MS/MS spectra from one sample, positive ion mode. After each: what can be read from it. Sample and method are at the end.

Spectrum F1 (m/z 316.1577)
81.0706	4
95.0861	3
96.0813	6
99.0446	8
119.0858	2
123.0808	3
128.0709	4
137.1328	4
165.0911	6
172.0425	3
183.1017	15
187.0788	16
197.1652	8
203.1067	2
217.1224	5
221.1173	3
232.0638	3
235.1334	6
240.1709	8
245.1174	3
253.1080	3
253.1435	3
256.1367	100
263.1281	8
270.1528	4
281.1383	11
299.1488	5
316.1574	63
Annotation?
Ion C15H26NO4S+, likely [M+H]+ of C15H25NO4S; structure open. (p = 0.76). Elutes at 5.4 min.
Assigned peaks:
  316.1574 precursor
  256.1367 C13H22NO2S+ (C2H4O2 lost)
  235.1334 C14H19O3+ (CH7NOS lost)
  217.1224 C14H17O2+ (CH9NO2S lost)
  187.0788 C9H15O2S+ (C6H11NO2 lost)
  183.1017 C10H15O3+ (C5H11NOS lost)
  165.0911 C10H13O2+ (C5H13NO2S lost)
  99.0446 C5H7O2+
  96.0813 C6H10N+
  81.0706 C6H9+

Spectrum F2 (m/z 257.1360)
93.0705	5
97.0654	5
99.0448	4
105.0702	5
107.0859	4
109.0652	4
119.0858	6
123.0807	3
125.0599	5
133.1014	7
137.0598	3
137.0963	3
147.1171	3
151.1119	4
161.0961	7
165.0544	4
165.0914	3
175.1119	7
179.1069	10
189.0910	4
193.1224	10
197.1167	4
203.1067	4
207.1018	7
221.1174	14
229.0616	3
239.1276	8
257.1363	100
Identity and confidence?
By mass alone: 147.1171 C11H15+, 133.1014 C10H13+, 119.0858 C9H11+, 107.0859 C8H11+, 105.0702 C8H9+, 93.0705 C7H9+. Formula: undetermined. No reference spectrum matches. Elutes at 5.4 min.

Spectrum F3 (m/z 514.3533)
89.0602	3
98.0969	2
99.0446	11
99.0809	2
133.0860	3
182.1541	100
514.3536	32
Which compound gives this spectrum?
Candidate ion formulas, none certain: C31H48NO5+ 0.87. If C31H48NO5+: fragment formulas: 182.1541 C11H20NO+, 99.0446 C5H7O2+. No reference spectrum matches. Elutes at 6.4 min.

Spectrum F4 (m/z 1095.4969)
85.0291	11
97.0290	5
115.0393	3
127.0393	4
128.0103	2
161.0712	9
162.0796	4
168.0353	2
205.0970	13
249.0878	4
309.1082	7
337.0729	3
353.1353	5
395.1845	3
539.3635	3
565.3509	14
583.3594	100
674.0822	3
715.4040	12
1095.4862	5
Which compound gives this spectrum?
By mass alone: 97.0290 C5H5O2+, 85.0291 C4H5O2+. Formula: undetermined. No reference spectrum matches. Elutes at 7.4 min.

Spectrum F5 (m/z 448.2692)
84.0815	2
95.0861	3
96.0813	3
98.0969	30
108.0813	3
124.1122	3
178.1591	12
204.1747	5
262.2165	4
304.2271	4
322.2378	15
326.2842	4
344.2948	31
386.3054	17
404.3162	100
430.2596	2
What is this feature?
Best ion formula, uncertain: C25H38NO6+. Elutes at 7.9 min.

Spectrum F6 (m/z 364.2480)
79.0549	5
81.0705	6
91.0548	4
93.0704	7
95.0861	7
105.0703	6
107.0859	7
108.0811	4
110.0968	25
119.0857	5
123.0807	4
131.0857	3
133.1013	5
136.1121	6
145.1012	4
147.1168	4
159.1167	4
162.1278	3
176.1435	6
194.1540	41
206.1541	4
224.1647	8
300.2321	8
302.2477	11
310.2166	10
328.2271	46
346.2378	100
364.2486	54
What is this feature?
Best ion formula, uncertain: C21H34NO4+. A better scan would help confirm this. (p = 0.88). Elutes at 8.0 min.
Assigned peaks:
  364.2486 precursor
  346.2378 C21H32NO3+ (H2O lost)
  328.2271 C21H30NO2+ (2 H2O lost)
  310.2166 C21H28NO+ (3 H2O lost)
  302.2477 C20H32NO+ (CH2O3 lost)
  300.2321 C20H30NO+ (CH2O2 + H2O lost)
  224.1647 C13H22NO2+ (C8H12O2 lost)
  206.1541 C13H20NO+ (C8H14O3 lost)
  194.1540 C12H20NO+ (C9H14O3 lost)
  176.1435 C12H18N+ (C9H16O4 lost)
  147.1168 C11H15+
  136.1121 C9H14N+
  133.1013 C10H13+
  119.0857 C9H11+
  110.0968 C7H12N+
  107.0859 C8H11+
  105.0703 C8H9+
  95.0861 C7H11+
  93.0704 C7H9+
  91.0548 C7H7+
  81.0705 C6H9+
  79.0549 C6H7+

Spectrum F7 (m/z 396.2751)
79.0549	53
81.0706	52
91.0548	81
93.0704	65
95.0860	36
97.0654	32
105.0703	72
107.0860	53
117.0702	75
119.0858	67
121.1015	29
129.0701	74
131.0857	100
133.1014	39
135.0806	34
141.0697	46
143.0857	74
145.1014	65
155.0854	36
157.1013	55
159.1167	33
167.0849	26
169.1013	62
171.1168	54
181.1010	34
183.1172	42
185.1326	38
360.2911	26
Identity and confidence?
Candidate ion formulas, none certain: C22H38NO5+ 0.87. If C22H38NO5+: assigned ions: 185.1326 C14H17+, 183.1172 C14H15+, 181.1010 C14H13+, 171.1168 C13H15+, 169.1013 C13H13+, 159.1167 C12H15+, 157.1013 C12H13+, 155.0854 C12H11+, 145.1014 C11H13+, 143.0857 C11H11+, 141.0697 C11H9+, 135.0806 C9H11O+, 133.1014 C10H13+, 131.0857 C10H11+, 129.0701 C10H9+, 121.1015 C9H13+, 119.0858 C9H11+, 117.0702 C9H9+, 107.0860 C8H11+, 105.0703 C8H9+, 97.0654 C6H9O+, 95.0860 C7H11+, 93.0704 C7H9+, 91.0548 C7H7+, 81.0706 C6H9+, 79.0549 C6H7+. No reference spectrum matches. Elutes at 8.3 min.

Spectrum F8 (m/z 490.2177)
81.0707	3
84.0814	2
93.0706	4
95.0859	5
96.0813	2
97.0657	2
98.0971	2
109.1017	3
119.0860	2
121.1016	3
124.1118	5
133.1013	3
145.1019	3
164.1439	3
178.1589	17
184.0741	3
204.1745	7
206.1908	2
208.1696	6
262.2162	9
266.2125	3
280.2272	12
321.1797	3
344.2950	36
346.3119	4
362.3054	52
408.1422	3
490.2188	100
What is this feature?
By mass alone: 164.1439 C11H18N+, 133.1013 C10H13+, 124.1118 C8H14N+, 121.1016 C9H13+, 109.1017 C8H13+, 95.0859 C7H11+, 93.0706 C7H9+, 81.0707 C6H9+. Formula: undetermined. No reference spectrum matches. Elutes at 8.8 min.

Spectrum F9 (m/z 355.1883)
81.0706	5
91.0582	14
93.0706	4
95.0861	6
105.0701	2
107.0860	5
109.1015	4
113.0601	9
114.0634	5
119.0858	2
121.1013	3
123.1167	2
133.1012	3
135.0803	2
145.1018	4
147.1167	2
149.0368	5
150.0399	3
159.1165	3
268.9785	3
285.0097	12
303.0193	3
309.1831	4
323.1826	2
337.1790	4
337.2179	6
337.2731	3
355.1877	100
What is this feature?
Ion C20H28NaO4+, likely [M+Na]+ of C20H28O4; structure open. (p = 0.96). Elutes at 9.5 min.
Assigned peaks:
  355.1877 precursor
  337.1790 C20H26NaO3+ (H2O lost)
  309.1831 C19H26NaO2+ (CH2O2 lost)
  159.1165 C12H15+ (C8H13NaO4 lost)
  147.1167 C11H15+
  145.1018 C11H13+
  135.0803 C9H11O+
  133.1012 C10H13+
  123.1167 C9H15+
  121.1013 C9H13+
  119.0858 C9H11+
  113.0601 C6H9O2+
  109.1015 C8H13+
  107.0860 C8H11+
  105.0701 C8H9+
  95.0861 C7H11+
  93.0706 C7H9+
  81.0706 C6H9+

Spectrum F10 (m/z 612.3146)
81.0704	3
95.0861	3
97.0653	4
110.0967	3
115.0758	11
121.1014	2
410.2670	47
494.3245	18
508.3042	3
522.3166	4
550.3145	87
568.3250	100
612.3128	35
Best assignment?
Neutral losses: CO2 to 568.3250. Candidate ion formulas, none certain: C27H51NO12P+ 0.64; C32H47NNaO9+ 0.24. If C27H51NO12P+: fragments: 568.3250 C26H51NO10P+, 550.3145 C26H49NO9P+, 494.3245 C24H49NO7P+, 410.2670 C19H41NO6P+, 115.0758 C6H11O2+. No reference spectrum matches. Elutes at 9.6 min.

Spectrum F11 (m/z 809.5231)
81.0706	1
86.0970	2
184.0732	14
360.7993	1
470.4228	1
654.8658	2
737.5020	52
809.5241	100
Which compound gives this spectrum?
Ion C39H78NaO15+, likely [M+Na]+ of C39H78O15; structure open. Another ion of the same compound would help confirm this. (p = 0.72). Elutes at 10.0 min.
Assigned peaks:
  809.5241 precursor
  737.5020 C36H74NaO13+ (C3H4O2 lost)
  184.0732 C9H12O4+•

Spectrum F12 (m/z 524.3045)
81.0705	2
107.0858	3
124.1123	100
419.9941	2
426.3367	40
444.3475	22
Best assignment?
Neutral losses: SO3 to 444.3475. Candidate ion formulas, none certain: C28H46NO6S+ 0.81. If C28H46NO6S+: fragments: 444.3475 C28H46NO3+, 426.3367 C28H44NO2+, 124.1123 C8H14N+. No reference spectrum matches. Elutes at 10.0 min.

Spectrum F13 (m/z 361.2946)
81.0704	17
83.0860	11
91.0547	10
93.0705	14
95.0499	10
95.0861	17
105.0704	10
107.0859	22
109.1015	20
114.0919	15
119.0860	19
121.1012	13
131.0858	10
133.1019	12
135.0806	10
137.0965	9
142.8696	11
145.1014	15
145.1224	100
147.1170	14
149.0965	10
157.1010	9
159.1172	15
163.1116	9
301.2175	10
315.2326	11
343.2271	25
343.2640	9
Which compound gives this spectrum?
Best ion formula, uncertain: C20H41O5+. Another ion of the same compound would help confirm this. (p = 0.68). Elutes at 10.2 min.
Assigned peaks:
  163.1116 C11H15O+ (C9H26O4 lost)
  159.1172 C12H15+
  157.1010 C12H13+
  149.0965 C10H13O+
  147.1170 C11H15+
  145.1224 C8H17O2+
  145.1014 C11H13+
  137.0965 C9H13O+
  135.0806 C9H11O+
  133.1019 C10H13+
  131.0858 C10H11+
  121.1012 C9H13+
  119.0860 C9H11+
  109.1015 C8H13+
  107.0859 C8H11+
  105.0704 C8H9+
  95.0861 C7H11+
  95.0499 C6H7O+
  93.0705 C7H9+
  91.0547 C7H7+
  83.0860 C6H11+
  81.0704 C6H9+

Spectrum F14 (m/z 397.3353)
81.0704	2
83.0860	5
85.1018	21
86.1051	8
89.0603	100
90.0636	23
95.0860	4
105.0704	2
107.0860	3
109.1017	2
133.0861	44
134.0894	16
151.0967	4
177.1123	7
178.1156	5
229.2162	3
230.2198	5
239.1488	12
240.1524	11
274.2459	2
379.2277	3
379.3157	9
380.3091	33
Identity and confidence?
Best ion formula, uncertain: C20H46NO6+. What was isolated is the M+1 isotope of that ion. (p = 0.53). Elutes at 10.3 min.

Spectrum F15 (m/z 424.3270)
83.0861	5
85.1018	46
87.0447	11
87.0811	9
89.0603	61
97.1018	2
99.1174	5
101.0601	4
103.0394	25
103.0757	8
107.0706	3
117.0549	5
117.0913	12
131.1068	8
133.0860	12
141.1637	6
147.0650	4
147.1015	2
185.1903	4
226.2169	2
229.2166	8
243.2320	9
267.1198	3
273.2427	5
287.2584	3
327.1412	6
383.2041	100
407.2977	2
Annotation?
Ion C21H46NO7+, likely [M+NH4]+ of C21H42O7; structure open. Class: Carboxylic acids and derivatives. (p = 0.87). Elutes at 10.4 min.
Candidates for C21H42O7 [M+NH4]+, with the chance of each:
  CCCCCCCCCCCOCCOCCOCCOCCOCC(=O)O (0.33)
  CCCCCCCCCCCOC(=O)COCCOCCOCCOCCO (in silico) (0.03)
  other (0.64)
Assigned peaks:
  273.2427 C16H33O3+ (C5H13NO4 lost)
  243.2320 C15H31O2+ (C6H15NO5 lost)
  229.2166 C14H29O2+ (C7H17NO5 lost)
  141.1637 C10H21+
  133.0860 C6H13O3+
  131.1068 C7H15O2+
  117.0913 C6H13O2+
  117.0549 C5H9O3+
  103.0757 C5H11O2+
  103.0394 C4H7O3+
  99.1174 C7H15+
  89.0603 C4H9O2+
  87.0811 C5H11O+
  87.0447 C4H7O2+
  85.1018 C6H13+
  83.0861 C6H11+

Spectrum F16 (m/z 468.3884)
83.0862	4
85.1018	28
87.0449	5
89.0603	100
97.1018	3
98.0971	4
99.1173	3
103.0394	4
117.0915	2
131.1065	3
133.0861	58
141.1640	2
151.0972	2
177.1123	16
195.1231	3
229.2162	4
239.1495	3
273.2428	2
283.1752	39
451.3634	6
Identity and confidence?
Ion C24H54NO7+, likely [M+NH4]+ of C24H50O7; structure open. Class: Organooxygen compounds. (p = 0.83). Elutes at 10.5 min.
Candidates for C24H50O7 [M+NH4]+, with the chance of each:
  Hexaethylene glycol monododecyl ether, CCCCCCCCCCCCOCCOCCOCCOCCOCCOCCO (0.38)
  CCCCCCCCCCC(C)OCCOCCOCCOCCOCCOCCO (in silico) (0.05)
  other (0.57)
Assigned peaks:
  451.3634 C24H51O7+ (NH3 lost)
  283.1752 C12H27O7+ (C12H27N lost)
  103.0394 C4H7O3+
  87.0449 C4H7O2+
  85.1018 C6H13+
  83.0862 C6H11+

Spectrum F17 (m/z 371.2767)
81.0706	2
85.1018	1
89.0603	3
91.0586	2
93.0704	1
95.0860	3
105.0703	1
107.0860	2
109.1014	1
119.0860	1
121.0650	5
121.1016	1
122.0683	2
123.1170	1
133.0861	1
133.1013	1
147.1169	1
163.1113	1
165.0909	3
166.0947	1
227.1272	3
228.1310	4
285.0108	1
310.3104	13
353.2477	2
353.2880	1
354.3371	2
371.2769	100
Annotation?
Composition C19H40NaO5+; not identified further. Another ion of the same compound would help confirm this. Elutes at 10.6 min.

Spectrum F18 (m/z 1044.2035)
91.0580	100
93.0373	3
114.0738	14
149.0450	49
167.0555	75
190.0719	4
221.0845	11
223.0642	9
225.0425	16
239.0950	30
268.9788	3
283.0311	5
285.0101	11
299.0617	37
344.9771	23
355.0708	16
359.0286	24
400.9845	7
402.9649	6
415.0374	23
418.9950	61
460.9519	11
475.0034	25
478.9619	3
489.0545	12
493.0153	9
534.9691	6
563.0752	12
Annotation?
Likely siloxane background ion. (p = 0.95). Elutes at 11.3 min.

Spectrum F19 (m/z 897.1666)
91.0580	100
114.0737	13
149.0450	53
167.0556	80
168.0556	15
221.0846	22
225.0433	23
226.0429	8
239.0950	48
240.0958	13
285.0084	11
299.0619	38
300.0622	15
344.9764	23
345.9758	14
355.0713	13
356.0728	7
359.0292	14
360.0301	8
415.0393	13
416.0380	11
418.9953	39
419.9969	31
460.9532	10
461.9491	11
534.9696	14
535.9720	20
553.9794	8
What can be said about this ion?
Likely siloxane background ion. (p = 0.95). Elutes at 11.3 min.

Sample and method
Source given for the study: environmental samples
Instrument: Q Exactive
Study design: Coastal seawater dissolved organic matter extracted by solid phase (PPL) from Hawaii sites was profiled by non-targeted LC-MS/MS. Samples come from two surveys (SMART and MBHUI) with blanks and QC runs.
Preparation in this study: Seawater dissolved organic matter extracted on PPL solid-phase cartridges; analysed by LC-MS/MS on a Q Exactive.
Extract: PPL solid phase extraction
Material: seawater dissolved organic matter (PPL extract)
Setting: coastal survey (SMART)
Title: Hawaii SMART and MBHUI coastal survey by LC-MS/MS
